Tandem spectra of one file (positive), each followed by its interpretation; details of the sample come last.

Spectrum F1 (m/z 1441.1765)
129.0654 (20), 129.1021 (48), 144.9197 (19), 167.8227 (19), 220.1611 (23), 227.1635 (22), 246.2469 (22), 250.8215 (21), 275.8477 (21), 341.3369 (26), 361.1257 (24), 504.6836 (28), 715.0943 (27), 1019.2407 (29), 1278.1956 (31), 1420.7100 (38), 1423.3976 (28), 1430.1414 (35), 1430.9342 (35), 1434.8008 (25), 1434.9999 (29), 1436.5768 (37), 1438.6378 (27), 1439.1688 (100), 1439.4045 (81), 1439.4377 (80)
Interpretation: Fragments with one fitting formula: 129.1021 C6H13N2O+, 129.0654 C5H9N2O2+. Formula: undetermined. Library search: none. tR 7.9 min.

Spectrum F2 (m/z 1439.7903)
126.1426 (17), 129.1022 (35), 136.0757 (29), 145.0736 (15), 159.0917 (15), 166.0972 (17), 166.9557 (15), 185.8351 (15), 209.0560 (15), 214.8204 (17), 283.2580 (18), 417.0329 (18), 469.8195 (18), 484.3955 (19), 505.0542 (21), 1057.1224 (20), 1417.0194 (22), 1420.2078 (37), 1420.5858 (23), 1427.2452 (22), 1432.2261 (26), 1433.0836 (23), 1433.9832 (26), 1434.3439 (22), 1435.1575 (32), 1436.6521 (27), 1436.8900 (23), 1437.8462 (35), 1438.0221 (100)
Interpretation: Fragments with one fitting formula: 166.0972 C8H12N3O+, 159.0917 C10H11N2+, 136.0757 C8H10NO+, 129.1022 C6H13N2O+. Formula: undetermined. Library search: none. tR 8.0 min.

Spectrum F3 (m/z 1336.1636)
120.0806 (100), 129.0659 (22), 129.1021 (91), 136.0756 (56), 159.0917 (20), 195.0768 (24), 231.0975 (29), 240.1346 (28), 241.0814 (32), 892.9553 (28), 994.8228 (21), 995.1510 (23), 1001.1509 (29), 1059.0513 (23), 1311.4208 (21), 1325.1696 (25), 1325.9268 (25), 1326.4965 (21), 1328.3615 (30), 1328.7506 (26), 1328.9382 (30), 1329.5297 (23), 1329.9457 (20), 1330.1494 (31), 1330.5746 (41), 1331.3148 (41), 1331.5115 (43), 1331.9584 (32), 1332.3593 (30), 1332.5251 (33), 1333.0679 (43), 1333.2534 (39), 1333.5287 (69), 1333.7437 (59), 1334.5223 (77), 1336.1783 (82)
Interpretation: Fragments with one fitting formula: 159.0917 C10H11N2+, 136.0756 C8H10NO+, 129.1021 C6H13N2O+, 129.0659 C5H9N2O2+, 120.0806 C8H10N+. Formula: undetermined. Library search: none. tR 7.9 min.

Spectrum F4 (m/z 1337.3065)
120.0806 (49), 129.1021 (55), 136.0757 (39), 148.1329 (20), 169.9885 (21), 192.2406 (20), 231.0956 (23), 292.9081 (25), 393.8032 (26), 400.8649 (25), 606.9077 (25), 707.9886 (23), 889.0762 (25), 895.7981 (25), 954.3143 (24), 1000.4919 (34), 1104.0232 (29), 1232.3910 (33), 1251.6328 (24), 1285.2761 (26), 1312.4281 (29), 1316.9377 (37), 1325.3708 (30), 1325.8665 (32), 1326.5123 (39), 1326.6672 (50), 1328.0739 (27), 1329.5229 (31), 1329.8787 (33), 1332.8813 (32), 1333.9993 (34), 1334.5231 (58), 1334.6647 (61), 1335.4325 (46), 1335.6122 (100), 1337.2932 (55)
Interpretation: Fragments with one fitting formula: 148.1329 C7H18NO2+, 136.0757 C8H10NO+, 129.1021 C6H13N2O+, 120.0806 C8H10N+. Formula: undetermined. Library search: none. tR 8.2 min.

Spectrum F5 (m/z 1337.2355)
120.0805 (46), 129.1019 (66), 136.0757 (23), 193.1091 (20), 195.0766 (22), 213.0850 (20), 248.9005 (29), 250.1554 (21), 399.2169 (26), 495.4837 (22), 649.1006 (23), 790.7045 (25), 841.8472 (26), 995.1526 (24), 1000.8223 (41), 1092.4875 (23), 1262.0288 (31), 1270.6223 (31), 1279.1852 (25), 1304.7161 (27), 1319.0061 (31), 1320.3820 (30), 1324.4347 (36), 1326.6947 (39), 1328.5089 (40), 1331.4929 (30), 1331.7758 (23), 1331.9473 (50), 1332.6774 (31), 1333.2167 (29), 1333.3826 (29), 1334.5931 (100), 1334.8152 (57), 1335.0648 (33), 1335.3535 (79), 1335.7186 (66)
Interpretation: Fragments with one fitting formula: 136.0757 C8H10NO+, 129.1019 C6H13N2O+, 120.0805 C8H10N+. Formula: undetermined. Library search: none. tR 8.0 min.

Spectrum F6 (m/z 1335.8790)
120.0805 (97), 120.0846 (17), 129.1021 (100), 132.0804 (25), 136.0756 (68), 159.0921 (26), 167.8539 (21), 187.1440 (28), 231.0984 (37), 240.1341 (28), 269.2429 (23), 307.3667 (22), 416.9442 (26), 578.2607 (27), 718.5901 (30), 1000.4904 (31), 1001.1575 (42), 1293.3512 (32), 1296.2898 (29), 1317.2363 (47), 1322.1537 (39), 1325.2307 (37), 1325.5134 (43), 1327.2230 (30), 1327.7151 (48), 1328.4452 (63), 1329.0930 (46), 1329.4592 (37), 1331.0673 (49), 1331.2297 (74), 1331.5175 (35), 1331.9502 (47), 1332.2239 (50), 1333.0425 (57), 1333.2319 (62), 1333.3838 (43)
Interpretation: Fragments with one fitting formula: 136.0756 C8H10NO+, 132.0804 C9H10N+, 129.1021 C6H13N2O+, 120.0805 C8H10N+. Formula: undetermined. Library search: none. tR 7.9 min.

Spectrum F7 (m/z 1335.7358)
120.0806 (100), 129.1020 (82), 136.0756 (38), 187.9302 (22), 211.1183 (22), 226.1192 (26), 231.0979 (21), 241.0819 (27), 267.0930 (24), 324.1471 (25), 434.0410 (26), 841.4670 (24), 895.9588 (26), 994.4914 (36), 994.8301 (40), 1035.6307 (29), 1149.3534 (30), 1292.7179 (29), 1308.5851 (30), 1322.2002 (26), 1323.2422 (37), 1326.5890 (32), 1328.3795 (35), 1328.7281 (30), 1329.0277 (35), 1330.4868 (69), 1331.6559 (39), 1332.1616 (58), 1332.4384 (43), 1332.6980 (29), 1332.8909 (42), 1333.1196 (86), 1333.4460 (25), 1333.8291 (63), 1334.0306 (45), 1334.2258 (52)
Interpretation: Fragments with one fitting formula: 136.0756 C8H10NO+, 129.1020 C6H13N2O+, 120.0806 C8H10N+. Formula: undetermined. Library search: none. tR 7.9 min.

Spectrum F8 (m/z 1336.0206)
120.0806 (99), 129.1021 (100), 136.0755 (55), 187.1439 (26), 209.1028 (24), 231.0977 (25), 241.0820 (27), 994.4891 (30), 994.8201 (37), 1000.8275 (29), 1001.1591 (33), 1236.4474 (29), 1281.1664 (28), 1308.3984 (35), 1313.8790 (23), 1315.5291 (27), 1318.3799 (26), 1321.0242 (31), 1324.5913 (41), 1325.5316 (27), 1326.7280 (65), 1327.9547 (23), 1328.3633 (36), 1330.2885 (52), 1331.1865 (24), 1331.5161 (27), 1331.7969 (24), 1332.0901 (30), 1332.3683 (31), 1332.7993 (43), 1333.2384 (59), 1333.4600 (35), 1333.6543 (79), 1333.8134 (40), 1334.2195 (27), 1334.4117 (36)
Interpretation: Fragments with one fitting formula: 136.0755 C8H10NO+, 129.1021 C6H13N2O+, 120.0806 C8H10N+. Formula: undetermined. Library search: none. tR 7.9 min.

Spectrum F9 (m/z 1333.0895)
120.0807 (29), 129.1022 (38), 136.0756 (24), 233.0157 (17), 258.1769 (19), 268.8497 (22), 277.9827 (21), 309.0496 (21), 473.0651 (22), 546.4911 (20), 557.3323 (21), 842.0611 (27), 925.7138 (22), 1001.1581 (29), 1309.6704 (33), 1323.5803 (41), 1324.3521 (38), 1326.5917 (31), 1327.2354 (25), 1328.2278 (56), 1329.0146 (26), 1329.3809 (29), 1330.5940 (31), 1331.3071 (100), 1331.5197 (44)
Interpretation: Fragments with one fitting formula: 136.0756 C8H10NO+, 129.1022 C6H13N2O+, 120.0807 C8H10N+. Formula: undetermined. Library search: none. tR 8.2 min.

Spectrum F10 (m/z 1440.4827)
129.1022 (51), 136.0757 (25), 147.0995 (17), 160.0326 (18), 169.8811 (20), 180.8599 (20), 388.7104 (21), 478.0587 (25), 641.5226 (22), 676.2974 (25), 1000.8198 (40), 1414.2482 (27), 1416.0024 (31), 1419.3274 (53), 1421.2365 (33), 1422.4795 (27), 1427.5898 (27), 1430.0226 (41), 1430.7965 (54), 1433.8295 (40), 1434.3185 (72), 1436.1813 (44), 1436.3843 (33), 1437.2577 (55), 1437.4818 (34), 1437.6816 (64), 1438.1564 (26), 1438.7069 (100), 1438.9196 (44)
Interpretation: Fragments with one fitting formula: 136.0757 C8H10NO+, 129.1022 C6H13N2O+. Formula: undetermined. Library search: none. tR 8.2 min.

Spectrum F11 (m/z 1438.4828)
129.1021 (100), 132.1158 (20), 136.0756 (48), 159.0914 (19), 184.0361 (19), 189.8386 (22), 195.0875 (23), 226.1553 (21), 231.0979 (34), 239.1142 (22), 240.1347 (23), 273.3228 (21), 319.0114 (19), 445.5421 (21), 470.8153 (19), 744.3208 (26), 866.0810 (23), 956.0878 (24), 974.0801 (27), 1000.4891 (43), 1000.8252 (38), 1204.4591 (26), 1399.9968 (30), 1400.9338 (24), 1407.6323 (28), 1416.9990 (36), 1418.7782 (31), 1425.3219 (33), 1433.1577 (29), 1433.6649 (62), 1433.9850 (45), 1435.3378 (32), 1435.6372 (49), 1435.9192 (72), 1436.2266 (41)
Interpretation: Fragments with one fitting formula: 159.0914 C10H11N2+, 136.0756 C8H10NO+, 129.1021 C6H13N2O+. Formula: undetermined. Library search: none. tR 7.9 min.

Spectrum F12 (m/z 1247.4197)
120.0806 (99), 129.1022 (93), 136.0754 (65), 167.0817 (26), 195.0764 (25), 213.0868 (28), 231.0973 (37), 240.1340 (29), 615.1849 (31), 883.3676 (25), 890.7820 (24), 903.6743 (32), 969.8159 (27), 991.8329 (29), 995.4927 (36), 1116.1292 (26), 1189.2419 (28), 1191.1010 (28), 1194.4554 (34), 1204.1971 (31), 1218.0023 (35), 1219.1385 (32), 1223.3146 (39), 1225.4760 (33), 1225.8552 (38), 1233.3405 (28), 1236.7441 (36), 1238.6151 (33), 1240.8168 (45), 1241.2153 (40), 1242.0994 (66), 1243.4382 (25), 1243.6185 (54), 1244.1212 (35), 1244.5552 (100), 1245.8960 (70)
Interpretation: Fragments with one fitting formula: 167.0817 C8H11N2O2+, 136.0754 C8H10NO+, 129.1022 C6H13N2O+, 120.0806 C8H10N+. Formula: undetermined. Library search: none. tR 7.9 min.

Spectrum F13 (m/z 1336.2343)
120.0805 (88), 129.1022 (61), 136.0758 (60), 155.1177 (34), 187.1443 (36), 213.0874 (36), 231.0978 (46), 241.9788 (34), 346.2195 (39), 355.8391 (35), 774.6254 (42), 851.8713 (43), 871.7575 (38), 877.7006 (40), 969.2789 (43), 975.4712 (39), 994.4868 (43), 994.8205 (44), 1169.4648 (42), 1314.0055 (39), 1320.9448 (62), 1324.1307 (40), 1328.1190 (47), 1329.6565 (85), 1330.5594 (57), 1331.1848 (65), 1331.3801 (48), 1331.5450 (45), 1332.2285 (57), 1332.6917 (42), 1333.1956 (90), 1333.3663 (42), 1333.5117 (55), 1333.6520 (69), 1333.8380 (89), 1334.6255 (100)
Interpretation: Fragments with one fitting formula: 155.1177 C8H15N2O+, 136.0758 C8H10NO+, 129.1022 C6H13N2O+, 120.0805 C8H10N+. Formula: undetermined. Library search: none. tR 8.1 min.

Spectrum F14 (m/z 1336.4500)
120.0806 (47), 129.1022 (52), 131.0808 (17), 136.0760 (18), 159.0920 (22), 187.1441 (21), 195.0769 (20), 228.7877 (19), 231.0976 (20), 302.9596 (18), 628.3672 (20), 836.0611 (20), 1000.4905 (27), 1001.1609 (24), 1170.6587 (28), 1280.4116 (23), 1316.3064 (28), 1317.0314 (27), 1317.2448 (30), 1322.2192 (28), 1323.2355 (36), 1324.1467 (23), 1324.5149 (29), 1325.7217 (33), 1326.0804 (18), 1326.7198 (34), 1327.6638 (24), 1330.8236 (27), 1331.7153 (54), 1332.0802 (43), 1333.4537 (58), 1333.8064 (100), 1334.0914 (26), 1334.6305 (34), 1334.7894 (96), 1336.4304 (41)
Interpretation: Fragments with one fitting formula: 136.0760 C8H10NO+, 129.1022 C6H13N2O+, 120.0806 C8H10N+. Formula: undetermined. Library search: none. tR 7.9 min.

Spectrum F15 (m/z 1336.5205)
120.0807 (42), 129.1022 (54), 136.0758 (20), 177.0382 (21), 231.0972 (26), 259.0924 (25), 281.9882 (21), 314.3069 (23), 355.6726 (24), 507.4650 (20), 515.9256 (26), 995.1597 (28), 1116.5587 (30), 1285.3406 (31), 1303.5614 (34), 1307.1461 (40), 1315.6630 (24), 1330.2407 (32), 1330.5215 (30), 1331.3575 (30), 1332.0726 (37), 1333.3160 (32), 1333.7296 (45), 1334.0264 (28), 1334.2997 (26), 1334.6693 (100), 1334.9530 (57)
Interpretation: Fragments with one fitting formula: 136.0758 C8H10NO+, 129.1022 C6H13N2O+, 120.0807 C8H10N+. Formula: undetermined. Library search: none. tR 8.3 min.

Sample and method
Acquired on: Orbitrap Fusion Lumos
Study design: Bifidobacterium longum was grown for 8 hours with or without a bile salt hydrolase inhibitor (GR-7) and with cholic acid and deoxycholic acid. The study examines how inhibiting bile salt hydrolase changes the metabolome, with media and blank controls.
Sample: run type: blank; method: C18 reverse phase, positive ESI, Orbitrap Fusion Lumos
Data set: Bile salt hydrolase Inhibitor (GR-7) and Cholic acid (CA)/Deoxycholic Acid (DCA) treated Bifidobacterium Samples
Tags: Bifidobacterium, Bile Acids, GR-7
